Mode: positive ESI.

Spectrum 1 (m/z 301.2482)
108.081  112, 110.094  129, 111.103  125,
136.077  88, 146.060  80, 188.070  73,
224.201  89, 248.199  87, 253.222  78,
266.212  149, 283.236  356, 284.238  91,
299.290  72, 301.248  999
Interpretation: Best ion formula, uncertain: C16H33N2O3+. tR 3.3 min.

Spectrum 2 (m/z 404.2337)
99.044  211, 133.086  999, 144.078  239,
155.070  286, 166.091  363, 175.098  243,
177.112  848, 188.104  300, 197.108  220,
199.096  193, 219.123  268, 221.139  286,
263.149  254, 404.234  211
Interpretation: Small ions: 133.086 C6H13O3+. Formula: undetermined. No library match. tR 3.9 min.

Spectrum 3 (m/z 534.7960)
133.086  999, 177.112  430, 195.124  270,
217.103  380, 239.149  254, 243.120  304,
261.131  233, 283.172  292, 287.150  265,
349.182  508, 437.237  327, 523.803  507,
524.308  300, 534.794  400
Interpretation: Small ions: 133.086 C6H13O3+. Formula: undetermined. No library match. tR 3.9 min.

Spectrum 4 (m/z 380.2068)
107.051  115, 117.069  382 = C9H9+, 120.079  132,
133.086  100 = C6H13O3+, 144.099  119, 145.101  554 = C11H13+,
159.089  88, 163.074  188, 173.094  97,
180.105  179, 191.106  193 = C12H15O2+, 275.128  432 = C16H19O4+,
303.169  90, 380.206  999 = C20H30NO6+ (precursor)
Interpretation: Best ion formula, uncertain: C20H30NO6+. tR 3.9 min.

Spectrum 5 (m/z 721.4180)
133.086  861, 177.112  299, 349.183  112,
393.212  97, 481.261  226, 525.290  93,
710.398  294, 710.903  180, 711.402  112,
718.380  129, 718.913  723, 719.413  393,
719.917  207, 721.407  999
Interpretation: Small ions: 133.086 C6H13O3+. Formula: undetermined. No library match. tR 4.1 min.

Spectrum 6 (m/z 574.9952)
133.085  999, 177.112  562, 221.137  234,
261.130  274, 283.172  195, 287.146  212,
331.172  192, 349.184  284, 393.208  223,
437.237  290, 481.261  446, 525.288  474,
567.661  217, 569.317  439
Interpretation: Formula: undetermined. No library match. tR 4.2 min.

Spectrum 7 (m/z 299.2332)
107.087  52 = C8H11+, 123.114  46, 147.116  92 = C11H15+,
149.129  45 = C6H17N2O2+, 165.130  50, 180.104  61,
247.242  38, 257.246  62, 264.196  274 = C16H26NO2+ (H2O + NH3 lost),
265.204  45 = C16H27NO2+•, 265.250  55, 281.222  420 = C16H29N2O2+ (H2O lost),
282.206  273 = C16H28NO3+ (NH3 lost), 299.232  999 = C16H31N2O3+ (precursor)
Interpretation: Ion C16H31N2O3+, likely [M+H]+ of C16H30N2O3; structure open. tR 4.3 min.

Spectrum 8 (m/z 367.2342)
121.099  23, 133.103  52, 154.085  47 = C8H12NO2+,
165.127  58 = C11H17O+, 168.103  28, 192.100  21 = C9H12N4O+•,
193.122  99 = C12H17O2+, 194.123  20, 210.149  110 = C12H20NO2+,
211.150  26, 262.180  63 = C16H24NO2+, 307.199  29,
308.185  35 = C17H26NO4+ (CH5N3 lost), 367.234  999 = C18H31N4O4+ (precursor)
Interpretation: Best ion formula, uncertain: C18H31N4O4+. The call may need more than this one scan. tR 4.7 min.

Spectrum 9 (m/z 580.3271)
102.067  392, 124.083  217, 133.086  617,
146.094  341 = C8H13NNa+, 148.003  509, 155.098  333,
157.049  444 = C7H9O4+, 168.107  323, 177.111  999,
199.125  477, 221.139  503, 243.149  198,
526.299  231, 580.325  450 = C29H51NNaO7S+ (precursor)
Interpretation: Ion C29H51NNaO7S+, likely [M+Na]+ of C29H51NO7S; structure open. Class: Steroids and steroid derivatives. A better scan would help confirm this. tR 5.0 min.
Structure candidates for C29H51NO7S [M+Na]+, most likely first: CC(CCCC(C)C1CCC2C3C(O)CC4CC(O)CCC4(C)C3CC(O)C12C)C(=O)NCCS(=O)(=O)O 0.07; CC(CCCC(C)C1CCC2C3C(O)CC4CC(O)CC(O)C4(C)C3CCC12C)C(=O)NCCS(=O)(=O)O 0.07; COC1CC2CCC(C(O)CC3CC(O)CCC32C)C2CCC(C(C)CCC(=O)NCCS(=O)(=O)O)C12C 0.03; something else 0.83

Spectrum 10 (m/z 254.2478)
224.237  143 = C15H30N+ (CH2O lost), 236.236  43 = C16H30N+ (H2O lost), 254.248  999 = C16H32NO+ (precursor)
Interpretation: The ion is C16H32NO+. A better scan would help confirm this. tR 5.4 min.
Structure candidates for C16H31NO [M+H]+, most likely first: CCCCCCCCCC1OCN2CCCCC12 0.09; something else 0.91

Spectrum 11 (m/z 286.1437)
115.053  196 = C9H7+, 116.058  33, 135.044  171 = C8H7O2+,
143.049  227 = C10H7O+, 144.054  26, 159.040  29,
171.046  118, 173.058  31, 179.141  31,
201.055  568 = C12H9O3+ (C5H11N lost), 202.060  65, 235.204  39,
253.216  42, 286.144  999 = C17H20NO3+ (precursor)
Interpretation: The ion is C17H20NO3+. Class: Benzodioxoles. A better scan would help confirm this. tR 5.6 min.

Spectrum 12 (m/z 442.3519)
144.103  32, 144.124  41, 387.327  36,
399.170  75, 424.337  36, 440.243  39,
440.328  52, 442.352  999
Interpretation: Best ion formula, uncertain: C25H48NO5+. tR 5.6 min.

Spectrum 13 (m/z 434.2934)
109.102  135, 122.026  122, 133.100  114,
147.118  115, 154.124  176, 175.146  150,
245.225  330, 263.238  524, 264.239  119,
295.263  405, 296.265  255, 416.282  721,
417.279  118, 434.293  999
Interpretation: Precursor loses H2O to 416.282. Small ions: 109.102 C8H13+. Formula: undetermined. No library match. tR 5.6 min.

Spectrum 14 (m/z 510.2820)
98.984  111 = H4O4P+, 106.050  118 = C3H8NO3+, 155.010  140 = C3H8O5P+,
251.236  84 = C17H31O+, 325.274  999 = C20H37O3+, 326.277  154,
327.279  80, 338.272  192, 339.269  84,
405.239  352 = C20H38O6P+, 406.242  177, 476.540  74,
492.272  200 = C23H43NO8P+ (H2O lost), 510.279  256 = C23H45NO9P+ (precursor)
Interpretation: Probably LPS 17:1, C23H44NO9P, as [M+H]+. tR 6.4 min.

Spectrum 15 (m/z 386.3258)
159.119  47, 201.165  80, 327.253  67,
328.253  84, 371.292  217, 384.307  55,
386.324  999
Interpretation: Best ion formula, uncertain: C22H44NO4+. tR 6.5 min.

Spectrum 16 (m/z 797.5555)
335.236  603 = C24H31O+, 336.240  268, 353.247  999 = C24H33O2+,
354.250  199, 355.262  930 = C24H35O2+, 356.267  296,
371.256  447 = C24H35O3+, 372.261  273, 743.521  835 = C48H71O6+ (3 H2O lost),
744.528  440 = C48H72O6+•, 745.530  203, 761.533  648 = C48H73O7+ (2 H2O lost),
762.535  290, 763.541  264
Interpretation: Best ion formula, uncertain: C48H77O9+. tR 6.8 min.
Structure candidates for C48H76O9 [M+H]+, most likely first: CC(CCC(=O)OC1CCC2(C)C(C1)CC(O)C1C2CC(O)C2(C)C(C(C)CCC(=O)O)CCC12)C1CCC2C3C(=O)CC4CC(O)CCC4(C)C3CC(O)C12C (in silico) 0.19; something else 0.81

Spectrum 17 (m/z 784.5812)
124.998  50, 146.982  71, 177.112  97,
184.073  999 = C5H15NO4P+, 283.264  67 = C18H35O2+, 309.282  115,
311.290  69, 312.295  86, 373.275  52 = C24H37O3+,
461.201  150, 472.354  64 = C26H51NO4P+, 781.561  56,
782.565  57, 784.579  255 = C44H83NO8P+ (precursor)
Interpretation: Ion C44H83NO8P+, likely [M+H]+ of C44H82NO8P; structure open. Class: Glycerophospholipids. tR 8.6 min.

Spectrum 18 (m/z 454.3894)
135.116  71 = C10H15+, 195.104  49, 340.276  70 = C24H36O+•,
395.314  105 = C24H43O4+ (C3H9N lost), 399.328  67, 454.390  999 = C27H52NO4+ (precursor)
Interpretation: Best ion formula, uncertain: C27H52NO4+. tR 8.7 min.

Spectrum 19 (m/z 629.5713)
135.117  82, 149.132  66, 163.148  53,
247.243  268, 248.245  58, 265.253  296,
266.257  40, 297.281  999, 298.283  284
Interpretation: The ion is C38H77O6+. tR 9.6 min.

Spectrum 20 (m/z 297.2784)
95.086  183 = C7H11+, 107.085  189 = C8H11+, 109.102  280 = C8H13+,
119.087  172, 133.100  239 = C10H13+, 135.115  229,
139.111  166, 147.117  232 = C11H15+, 161.132  323 = C12H17+,
165.165  196, 189.161  267, 245.226  931 = C18H29+ (CH8O2 lost),
246.230  197, 263.236  999 = C18H31O+ (CH6O lost)
Interpretation: A weak lead: FA 18:1 methyl ester, C19H36O2, [M+H]+. A better scan would help confirm this. tR 10.9 min.

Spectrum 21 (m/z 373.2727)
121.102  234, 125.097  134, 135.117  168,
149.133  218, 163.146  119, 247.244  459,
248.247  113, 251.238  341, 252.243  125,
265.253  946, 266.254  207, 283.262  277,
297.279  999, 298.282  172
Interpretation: Best ion formula, uncertain: C24H37O3+. The call may need more than this one scan. tR 11.1 min.

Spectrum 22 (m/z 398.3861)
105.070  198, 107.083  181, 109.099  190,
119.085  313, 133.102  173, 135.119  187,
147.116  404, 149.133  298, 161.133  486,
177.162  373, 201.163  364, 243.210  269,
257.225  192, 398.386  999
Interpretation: Best ion formula, uncertain: C29H49+. The selected precursor is its M+1 isotope peak. tR 11.2 min.

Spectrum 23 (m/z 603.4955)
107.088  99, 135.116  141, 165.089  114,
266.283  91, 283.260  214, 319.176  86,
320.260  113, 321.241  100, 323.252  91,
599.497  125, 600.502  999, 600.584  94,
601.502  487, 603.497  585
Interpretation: Best ion formula, uncertain: C36H68NaO5+. Another ion of the same compound would help confirm this. Some main peaks are unassigned, so the spectrum may be mixed. tR 11.5 min.

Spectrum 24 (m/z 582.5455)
121.101  75 = C9H13+, 139.116  75, 177.163  85 = C13H21+,
236.239  109, 252.266  176, 264.268  999 = C18H34N+,
265.257  194, 266.263  94, 282.280  201 = C18H36NO+,
283.262  165 = C18H35O2+, 528.510  85, 546.524  154 = C36H68NO2+ (2 H2O lost),
564.535  511 = C36H70NO3+ (H2O lost), 565.534  343
Interpretation: Ion C36H72NO4+, likely [M+H]+ of C36H71NO4; structure open. tR 11.9 min.

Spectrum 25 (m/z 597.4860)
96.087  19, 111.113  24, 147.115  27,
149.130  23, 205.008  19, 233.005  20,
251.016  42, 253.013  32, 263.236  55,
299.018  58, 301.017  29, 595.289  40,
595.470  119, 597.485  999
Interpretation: Best ion formula, uncertain: C37H66NaO4+. tR 12.2 min.

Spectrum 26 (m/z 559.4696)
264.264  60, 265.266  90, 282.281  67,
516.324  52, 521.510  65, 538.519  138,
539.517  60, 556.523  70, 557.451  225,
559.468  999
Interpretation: The ion is C34H64NaO4+. Another ion of the same compound would help confirm this. tR 12.8 min.

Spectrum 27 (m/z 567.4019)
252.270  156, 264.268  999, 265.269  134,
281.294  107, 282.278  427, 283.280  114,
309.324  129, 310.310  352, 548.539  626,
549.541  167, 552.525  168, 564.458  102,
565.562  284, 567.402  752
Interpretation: Best ion formula, uncertain: C36H55O5+. The call may need more than this one scan. Some main peaks are unassigned, so the spectrum may be mixed. tR 13.2 min.

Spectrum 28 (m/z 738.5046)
120.965  96, 195.000  78, 306.279  999 = C20H36NO+,
307.283  211, 313.276  68, 337.277  97,
353.265  70 = C19H38NaO4+, 415.221  105 = C19H37NaO6P+, 433.231  240 = C19H39NaO7P+,
573.489  82, 597.489  82, 735.455  97,
736.464  103, 738.504  260 = C39H74NNaO8P+ (precursor)
Interpretation: Tentatively LNAPE 16:0/N-18:2, CCCCCC=CCC=CCCCCCCCC(=O)NCCOP(=O)(O)OCC(O)COC(=O)CCCCCCCCCCCCCCC or a related isomer (C39H74NO8P, [M+Na]+). Class: Glycerophospholipids. Another ion of the same compound would help confirm this. tR 13.5 min.

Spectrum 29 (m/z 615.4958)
105.069  37 = C8H9+, 263.231  36, 295.261  45 = C17H36NaO2+,
319.224  323 = C18H32NaO3+, 320.228  70, 321.244  102 = C20H33O3+,
323.258  54 = C20H35O3+, 547.468  69 = C33H64NaO4+ (C4H4O lost), 548.462  40,
612.499  55, 613.350  34, 613.510  50,
615.496  999 = C37H68NaO5+ (precursor)
Interpretation: Best ion formula, uncertain: C37H68NaO5+. A better scan would help confirm this. tR 13.5 min.

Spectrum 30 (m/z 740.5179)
306.278  999 = C20H36NO+, 307.281  214, 308.282  77,
313.272  55 = C19H37O3+, 324.285  55, 337.273  45 = C21H37O3+,
433.231  136, 434.235  88, 738.501  162
Interpretation: Tentatively LNAPE 18:2/N-18:2, CCCCCC=CCC=CCCCCCCCC(=O)NCCOP(=O)(O)OCC(O)COC(=O)CCCCCCCC=CCC=CCCCCC or a related isomer (C41H74NO8P, [M+H]+). tR 13.6 min.
Structure candidates for C41H74NO8P [M+H]+, most likely first: LNAPE 18:2/N-18:2, CCCCCC=CCC=CCCCCCCCC(=O)NCCOP(=O)(O)OCC(O)COC(=O)CCCCCCCC=CCC=CCCCCC 0.33; something else 0.67

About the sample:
Species: Homo sapiens
Instrument: maXis
Study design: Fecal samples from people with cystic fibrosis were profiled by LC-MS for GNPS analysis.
Material: feces
Clinical group: cystic fibrosis
Project: CF Fecal study
